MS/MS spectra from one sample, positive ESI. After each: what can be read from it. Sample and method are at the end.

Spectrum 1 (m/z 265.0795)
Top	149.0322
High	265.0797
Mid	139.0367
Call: [M+Na]+ of C10H14N2O5; best candidate, uncertain: Thymidine, Cc1cn(C2CC(O)C(CO)O2)c(=O)[nH]c1=O. (p = 0.55). Elutes at 1.5 min.
Annotated peaks: 139.0367 C5H8NaO3+ (C5H6N2O2 lost); 149.0322 C5H6N2NaO2+ (C5H8O3 lost); 265.0797 C10H14N2NaO5+ precursor
Possible structures for C10H14N2O5 [M+Na]+ (probability): Thymidine, Cc1cn(C2CC(O)C(CO)O2)c(=O)[nH]c1=O (0.55); 5-Methyl-3-deoxyuridine, Cc1cn(C2OC(CO)CC2O)c(=O)[nH]c1=O (0.04); something else (0.41)

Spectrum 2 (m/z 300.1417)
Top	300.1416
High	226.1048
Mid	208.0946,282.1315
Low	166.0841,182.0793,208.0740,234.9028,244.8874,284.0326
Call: Best ion formula, uncertain: C12H23NNaO6+. (p = 0.51). Elutes at 1.6 min.
Annotated peaks: 166.0841 C7H13NNaO2+ (C5H10O4 lost); 182.0793 C7H13NNaO3+ (C5H10O3 lost); 208.0946 C9H15NNaO3+ (C3H8O3 lost); 226.1048 C9H17NNaO4+ (C3H6O2 lost); 282.1315 C12H21NNaO5+ (H2O lost); 300.1416 C12H23NNaO6+ precursor

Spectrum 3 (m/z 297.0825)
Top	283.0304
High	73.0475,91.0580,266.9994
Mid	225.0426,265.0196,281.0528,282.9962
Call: Reads as iron adduct ion (FeC10H25O4S+). (p = 0.68). Elutes at 1.7 min.

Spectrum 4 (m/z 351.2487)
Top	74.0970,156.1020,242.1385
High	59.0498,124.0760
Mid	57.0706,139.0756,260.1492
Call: Candidate ion formulas, none certain: C16H35N2O6+, score 0.51. Assuming C16H35N2O6+: assigned ions: 156.1020 C8H14NO2+, 139.0756 C8H11O2+, 124.0760 C7H10NO+, 74.0970 C4H12N+, 59.0498 C3H7O+, 57.0706 C4H9+. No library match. Elutes at 1.8 min.

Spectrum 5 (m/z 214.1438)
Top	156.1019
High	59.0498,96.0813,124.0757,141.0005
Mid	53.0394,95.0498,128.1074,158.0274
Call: C11H20NO3+; most likely C11H19NO3 as [M+H]+. No structure assigned. (p = 0.79). Elutes at 1.9 min.
Annotated peaks: 53.0394 C4H5+ (C7H15NO3 lost); 59.0498 C3H7O+ (C8H13NO2 lost); 95.0498 C6H7O+ (C5H13NO2 lost); 96.0813 C6H10N+ (C5H10O3 lost); 124.0757 C7H10NO+ (C4H10O2 lost); 128.1074 C7H14NO+ (C4H6O2 lost); 156.1019 C8H14NO2+ (C3H6O lost)

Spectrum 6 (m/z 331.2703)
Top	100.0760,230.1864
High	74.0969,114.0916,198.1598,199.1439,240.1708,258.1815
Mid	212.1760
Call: Candidate ion formulas, none certain: C16H35N4O3+, score 0.64. Top candidate: [M+H]+ of C16H34N4O3. Assuming C16H35N4O3+: fragments: 258.1815 C12H24N3O3+, 230.1864 C11H24N3O2+, 212.1760 C11H22N3O+, 199.1439 C10H19N2O2+, 198.1598 C10H20N3O+, 114.0916 C6H12NO+, 100.0760 C5H10NO+, 74.0969 C4H12N+. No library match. Elutes at 2.0 min.

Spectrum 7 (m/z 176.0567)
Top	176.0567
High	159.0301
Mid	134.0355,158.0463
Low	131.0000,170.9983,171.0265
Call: [M+H]+ of C7H5N5O, probably N#Cc1c[nH]c2nc(N)[nH]c(=O)c12. (p = 0.75). Elutes at 2.0 min.
Annotated peaks: 134.0355 C6H4N3O+ (CH2N2 lost); 158.0463 C7H4N5+ (H2O lost); 176.0567 C7H6N5O+ precursor
Possible structures for C7H5N5O [M+H]+ (probability): N#Cc1c[nH]c2nc(N)[nH]c(=O)c12 (0.75); 2-amino-8-ethynyl-1,7-dihydropurin-6-one, C#Cc1nc2nc(N)[nH]c(=O)c2[nH]1 (0.06); something else (0.19)

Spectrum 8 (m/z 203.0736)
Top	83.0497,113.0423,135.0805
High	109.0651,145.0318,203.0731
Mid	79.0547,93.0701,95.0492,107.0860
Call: Candidate ion formulas, none certain: C9H15O3S+, score 0.88. Assuming C9H15O3S+: assigned ions: 145.0318 C6H9O2S+, 135.0805 C9H11O+, 113.0423 C6H9S+, 109.0651 C7H9O+, 107.0860 C8H11+, 95.0492 C6H7O+, 93.0701 C7H9+, 83.0497 C5H7O+, 79.0547 C6H7+. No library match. Elutes at 2.0 min.

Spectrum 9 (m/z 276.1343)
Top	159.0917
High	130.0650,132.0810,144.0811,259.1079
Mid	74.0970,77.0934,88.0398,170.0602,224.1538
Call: [M+H]+ of C14H17N3O3; probably tryptophylalanine, CC(NC(=O)C(N)Cc1c[nH]c2ccccc12)C(=O)O or a near isomer. Likely class: Carboxylic acids and derivatives. (p = 0.74). Elutes at 2.1 min.
Annotated peaks: 74.0970 C4H12N+; 88.0398 C3H6NO2+ (C11H12N2O lost); 130.0650 C9H8N+ (C5H10N2O3 lost); 132.0810 C9H10N+ (C5H8N2O3 lost); 144.0811 C10H10N+ (C4H8N2O3 lost); 159.0917 C10H11N2+ (C4H7NO3 lost); 170.0602 C11H8NO+ (C3H10N2O2 lost); 259.1079 C14H15N2O3+ (NH3 lost)
Possible structures for C14H17N3O3 [M+H]+ (probability): tryptophylalanine, CC(NC(=O)C(N)Cc1c[nH]c2ccccc12)C(=O)O (0.74); something else (0.26)

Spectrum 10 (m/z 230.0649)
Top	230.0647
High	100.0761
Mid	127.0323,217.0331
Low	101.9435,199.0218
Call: Composition C8H9N5NaO2+; not identified further. This ion alone may not settle the call. Elutes at 2.5 min.

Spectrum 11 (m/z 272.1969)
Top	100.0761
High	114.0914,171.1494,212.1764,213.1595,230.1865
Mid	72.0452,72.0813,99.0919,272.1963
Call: [M+H]+ of C13H25N3O3; best candidate, uncertain: N-[4-[3-acetamidopropyl(acetyl)amino]butyl]acetamide, CC(=O)NCCCCN(CCCNC(C)=O)C(C)=O. (p = 0.55). Elutes at 2.5 min.
Annotated peaks: 72.0452 C3H6NO+; 72.0813 C4H10N+; 99.0919 C5H11N2+ (C8H15NO3 lost); 100.0761 C5H10NO+ (C8H16N2O2 lost); 114.0914 C6H12NO+ (C7H14N2O2 lost); 171.1494 C9H19N2O+ (C4H7NO2 lost); 212.1764 C11H22N3O+ (C2H4O2 lost); 213.1595 C11H21N2O2+ (C2H5NO lost); 230.1865 C11H24N3O2+ (C2H2O lost); 272.1963 C13H26N3O3+ precursor
Possible structures for C13H25N3O3 [M+H]+ (probability): N-[4-[3-acetamidopropyl(acetyl)amino]butyl]acetamide, CC(=O)NCCCCN(CCCNC(C)=O)C(C)=O (0.55); something else (0.45)

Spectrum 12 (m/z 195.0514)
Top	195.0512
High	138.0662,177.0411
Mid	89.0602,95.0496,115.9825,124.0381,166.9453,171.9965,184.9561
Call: Precursor loses H2O to 177.0411. By mass alone: 89.0602 C4H9O2+. Formula: undetermined. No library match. Elutes at 2.6 min.

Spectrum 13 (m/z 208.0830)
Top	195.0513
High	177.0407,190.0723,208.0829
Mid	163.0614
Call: C8H10N5O2+; most likely C8H9N5O2 as [M+H]+. No structure assigned. Much of the strong signal is not assigned to this ion. Elutes at 2.6 min.

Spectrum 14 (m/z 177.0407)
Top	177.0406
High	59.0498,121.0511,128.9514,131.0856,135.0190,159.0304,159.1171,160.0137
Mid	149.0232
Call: Best ion formula, uncertain: C7H5N4O2+. May be an in-source fragment. Elutes at 2.6 min.

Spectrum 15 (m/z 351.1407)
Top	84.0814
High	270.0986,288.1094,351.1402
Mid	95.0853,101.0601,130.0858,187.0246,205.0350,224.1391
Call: C14H27N2O4S2+; most likely C14H26N2O4S2 as [M+H]+. No structure assigned. (p = 0.89). Elutes at 2.6 min.
Annotated peaks: 84.0814 C5H10N+; 95.0853 C7H11+; 101.0601 C5H9O2+; 130.0858 C6H12NO2+; 187.0246 C8H11OS2+ (C6H16N2O3 lost); 205.0350 C8H13O2S2+ (C6H14N2O2 lost); 270.0986 C13H20NOS2+ (CH7NO3 lost); 288.1094 C13H22NO2S2+ (CH5NO2 lost); 351.1402 C14H27N2O4S2+ precursor

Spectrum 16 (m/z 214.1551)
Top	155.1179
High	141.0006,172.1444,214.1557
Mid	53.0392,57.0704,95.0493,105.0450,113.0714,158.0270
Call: C10H20N3O2+; most likely C10H19N3O2 as [M+H]+. No structure assigned. (p = 0.90). Elutes at 2.9 min.
Annotated peaks: 53.0392 C4H5+ (C6H15N3O2 lost); 57.0704 C4H9+ (C6H11N3O2 lost); 95.0493 C6H7O+ (C4H13N3O lost); 105.0450 C6H5N2+ (C4H15NO2 lost); 113.0714 C5H9N2O+ (C5H11NO lost); 155.1179 C8H15N2O+ (C2H5NO lost); 172.1444 C8H18N3O+ (C2H2O lost); 214.1557 C10H20N3O2+ precursor
Possible structures for C10H19N3O2 [M+H]+ (probability): CC(=O)NCCCCN1CCCNC1=O (in silico) (0.13); something else (0.87)

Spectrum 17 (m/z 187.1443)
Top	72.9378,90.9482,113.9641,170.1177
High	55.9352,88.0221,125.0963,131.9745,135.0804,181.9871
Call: C9H19N2O2+; most likely C9H18N2O2 as [M+H]+. No structure assigned. Much of the strong signal is not assigned to this ion. Elutes at 3.1 min.

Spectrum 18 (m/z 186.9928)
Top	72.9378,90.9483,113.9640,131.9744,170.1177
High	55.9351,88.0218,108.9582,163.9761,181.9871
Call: Likely inorganic or metal-containing ion. (p = 0.80). Elutes at 3.1 min.

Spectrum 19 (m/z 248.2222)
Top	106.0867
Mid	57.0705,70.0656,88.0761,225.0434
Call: C13H30NO3+; most likely C13H29NO3 as [M+H]+. No structure assigned. (p = 0.82). Elutes at 3.1 min.
Annotated peaks: 57.0705 C4H9+ (C9H21NO3 lost); 70.0656 C4H8N+ (C9H22O3 lost); 88.0761 C4H10NO+ (C9H20O2 lost); 106.0867 C4H12NO2+ (C9H18O lost)

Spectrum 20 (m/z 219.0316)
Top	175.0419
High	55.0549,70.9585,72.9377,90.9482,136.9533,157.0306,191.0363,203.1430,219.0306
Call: Reads as iron adduct ion (FeC7H15O4+). (p = 0.93). Elutes at 3.2 min.

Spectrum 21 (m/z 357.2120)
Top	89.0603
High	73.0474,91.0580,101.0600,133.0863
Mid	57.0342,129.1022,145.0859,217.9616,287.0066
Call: Best ion formula, uncertain: C15H33O9+. This ion alone may not settle the call. (p = 0.81). Elutes at 3.4 min.
Annotated peaks: 57.0342 C3H5O+; 89.0603 C4H9O2+; 101.0600 C5H9O2+; 133.0863 C6H13O3+; 145.0859 C7H13O3+

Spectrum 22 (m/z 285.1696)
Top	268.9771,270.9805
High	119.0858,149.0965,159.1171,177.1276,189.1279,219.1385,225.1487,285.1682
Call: C15H25O5+; most likely C15H24O5 as [M+H]+. No structure assigned. (p = 0.73). Elutes at 3.5 min.
Annotated peaks: 119.0858 C9H11+ (C6H14O5 lost); 149.0965 C10H13O+ (C5H12O4 lost); 159.1171 C12H15+ (C3H10O5 lost); 177.1276 C12H17O+ (C3H8O4 lost); 189.1279 C13H17O+ (C2H8O4 lost); 219.1385 C14H19O2+ (CH6O3 lost); 225.1487 C13H21O3+ (C2H4O2 lost); 285.1682 C15H25O5+ precursor
Possible structures for C15H24O5 [M+H]+ (probability): Dihydroartemisinin, CC1CCC2C(C)C(O)OC3OC4(C)CCC1C32OO4 (0.16); CC1CCC2C(C)(O)COC3OC4(C)CCC1C32OO4 (0.09); CC(=O)OC1OC(O)C(C)C2CCC(C)C3CCOC132 (0.07); CC1CCC2C(CO)COC3OC4(C)CCC1C32OO4 (0.05); something else (0.63)

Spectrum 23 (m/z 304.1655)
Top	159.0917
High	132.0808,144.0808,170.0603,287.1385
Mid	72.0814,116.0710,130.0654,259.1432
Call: [M+H]+ of C16H21N3O3; probably tryptophylvaline, CC(C)C(NC(=O)C(N)Cc1c[nH]c2ccccc12)C(=O)O or a near isomer. (p = 0.75). Elutes at 3.5 min.
Annotated peaks: 72.0814 C4H10N+; 116.0710 C5H10NO2+ (C11H12N2O lost); 130.0654 C9H8N+ (C7H14N2O3 lost); 132.0808 C9H10N+ (C7H12N2O3 lost); 144.0808 C10H10N+ (C6H12N2O3 lost); 159.0917 C10H11N2+ (C6H11NO3 lost); 170.0603 C11H8NO+ (C5H14N2O2 lost)
Possible structures for C16H21N3O3 [M+H]+ (probability): tryptophylvaline, CC(C)C(NC(=O)C(N)Cc1c[nH]c2ccccc12)C(=O)O (0.75); something else (0.25)

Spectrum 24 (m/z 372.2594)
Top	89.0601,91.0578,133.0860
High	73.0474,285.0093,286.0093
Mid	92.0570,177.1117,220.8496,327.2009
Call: By mass alone: 133.0860 C6H13O3+, 89.0601 C4H9O2+. Formula: undetermined. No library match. Elutes at 3.6 min.

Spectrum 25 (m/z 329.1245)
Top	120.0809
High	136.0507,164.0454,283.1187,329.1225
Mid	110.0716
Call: Best ion formula, uncertain: C16H17N4O4+. Likely class: Carboxylic acids and derivatives. (p = 0.73). Elutes at 3.7 min.
Annotated peaks: 110.0716 C5H8N3+; 120.0809 C8H10N+; 136.0507 C6H6N3O+ (C10H11NO3 lost); 164.0454 C7H6N3O2+ (C9H11NO2 lost); 283.1187 C15H15N4O2+ (CH2O2 lost); 329.1225 C16H17N4O4+ precursor

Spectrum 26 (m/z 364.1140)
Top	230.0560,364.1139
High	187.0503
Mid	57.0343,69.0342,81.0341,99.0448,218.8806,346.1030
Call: [M+H]+ of C16H17N3O7, probably 8-Hydroxy-5-deazaflavin, O=c1ccc2cc3c(=O)[nH]c(=O)[nH]c3n(CC(O)C(O)C(O)CO)c-2c1. (p = 0.77). Elutes at 3.9 min.
Annotated peaks: 57.0343 C3H5O+; 69.0342 C4H5O+; 81.0341 C5H5O+; 99.0448 C5H7O2+; 187.0503 C10H7N2O2+ (C6H11NO5 lost); 230.0560 C11H8N3O3+ (*n1c2cc(=O)ccc-2cc2c(=O)[nH]c(=O)[nH]c21); 364.1139 C16H18N3O7+ precursor
Possible structures for C16H17N3O7 [M+H]+ (probability): 8-Hydroxy-5-deazaflavin, O=c1ccc2cc3c(=O)[nH]c(=O)[nH]c3n(CC(O)C(O)C(O)CO)c-2c1 (0.77); something else (0.23)

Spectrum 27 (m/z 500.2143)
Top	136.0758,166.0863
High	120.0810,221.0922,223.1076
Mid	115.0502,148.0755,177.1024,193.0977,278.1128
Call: [M+H]+ of C24H29N5O7; probably NC(Cc1ccc(O)cc1)C(=O)NCC(=O)NCC(=O)NCC(=O)NC(Cc1ccccc1)C(=O)O or a near isomer. (p = 0.82). Elutes at 3.9 min.
Annotated peaks: 115.0502 C4H7N2O2+; 120.0810 C8H10N+; 136.0758 C8H10NO+; 148.0755 C9H10NO+; 166.0863 C9H12NO2+; 177.1024 C10H13N2O+; 193.0977 C10H13N2O2+; 221.0922 C11H13N2O3+; 223.1076 C11H15N2O3+
Possible structures for C24H29N5O7 [M+H]+ (probability): NC(Cc1ccc(O)cc1)C(=O)NCC(=O)NCC(=O)NCC(=O)NC(Cc1ccccc1)C(=O)O (0.82); something else (0.18)

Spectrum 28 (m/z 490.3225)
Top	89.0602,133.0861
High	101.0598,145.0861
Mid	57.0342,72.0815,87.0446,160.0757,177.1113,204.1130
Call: C21H48NO11+; most likely C21H44O11 as [M+NH4]+. No structure assigned. (p = 0.88). Elutes at 4.1 min.
Annotated peaks: 57.0342 C3H5O+; 87.0446 C4H7O2+; 89.0602 C4H9O2+; 101.0598 C5H9O2+; 133.0861 C6H13O3+; 145.0861 C7H13O3+; 160.0757 C10H10NO+

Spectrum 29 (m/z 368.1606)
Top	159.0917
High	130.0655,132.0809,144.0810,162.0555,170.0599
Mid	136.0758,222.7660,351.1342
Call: [M+H]+ of C20H21N3O4; probably Tryptophyltyrosine, NC(Cc1c[nH]c2ccccc12)C(=O)NC(Cc1ccc(O)cc1)C(=O)O or a near isomer. (p = 0.72). Elutes at 4.2 min.
Annotated peaks: 130.0655 C9H8N+; 132.0809 C9H10N+; 136.0758 C8H10NO+; 144.0810 C10H10N+; 159.0917 C10H11N2+; 162.0555 C9H8NO2+; 170.0599 C11H8NO+ (C9H14N2O3 lost); 351.1342 C20H19N2O4+ (NH3 lost)
Possible structures for C20H21N3O4 [M+H]+ (probability): Tryptophyltyrosine, NC(Cc1c[nH]c2ccccc12)C(=O)NC(Cc1ccc(O)cc1)C(=O)O (0.72); YW dipeptide, NC(Cc1ccc(O)cc1)C(=O)NC(Cc1c[nH]c2ccccc12)C(=O)O (0.04); something else (0.24)

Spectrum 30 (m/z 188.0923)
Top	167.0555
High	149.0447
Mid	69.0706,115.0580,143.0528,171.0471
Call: Likely siloxane background ion. (p = 0.95). Elutes at 4.3 min.

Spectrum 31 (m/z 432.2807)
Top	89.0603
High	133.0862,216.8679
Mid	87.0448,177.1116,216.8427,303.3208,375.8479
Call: [M+NH4]+ of C18H38O10, probably Nonaethylene glycol, OCCOCCOCCOCCOCCOCCOCCOCCOCCO. Likely class: Organooxygen compounds. (p = 0.83). Elutes at 4.3 min.
Annotated peaks: 87.0448 C4H7O2+; 89.0603 C4H9O2+ (*CCOCCO); 133.0862 C6H13O3+ (*CCOCCOCCO); 177.1116 C8H17O4+ (*CCOCCOCCOCCO)
Possible structures for C18H38O10 [M+NH4]+ (probability): Nonaethylene glycol, OCCOCCOCCOCCOCCOCCOCCOCCOCCO (0.83); something else (0.17)

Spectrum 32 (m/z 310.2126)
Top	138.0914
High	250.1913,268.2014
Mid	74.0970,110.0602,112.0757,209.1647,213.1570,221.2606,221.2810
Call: Best ion formula, uncertain: C16H28N3O3+. (p = 0.84). Elutes at 4.4 min.
Annotated peaks: 74.0970 C4H12N+; 110.0602 C6H8NO+; 112.0757 C6H10NO+ (C10H18N2O2 lost); 138.0914 C8H12NO+ (C8H16N2O2 lost); 209.1647 C12H21N2O+ (C4H7NO2 lost); 250.1913 C14H24N3O+ (C2H4O2 lost)

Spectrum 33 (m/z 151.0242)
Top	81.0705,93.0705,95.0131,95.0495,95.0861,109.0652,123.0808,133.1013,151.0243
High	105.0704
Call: Formula: undetermined. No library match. Elutes at 4.5 min.

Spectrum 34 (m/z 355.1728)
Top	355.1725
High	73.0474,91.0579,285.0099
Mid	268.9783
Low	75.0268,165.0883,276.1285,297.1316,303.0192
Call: Likely siloxane background ion. (p = 0.95). Elutes at 4.5 min.

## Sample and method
Species: Synechocystis sp. PCC 6803 substr. GT-T
Mass spectrometer: Q Exactive HF
This injection: material: culture supernatant; setting: shaking flask culture; extract: solid phase extraction
Study: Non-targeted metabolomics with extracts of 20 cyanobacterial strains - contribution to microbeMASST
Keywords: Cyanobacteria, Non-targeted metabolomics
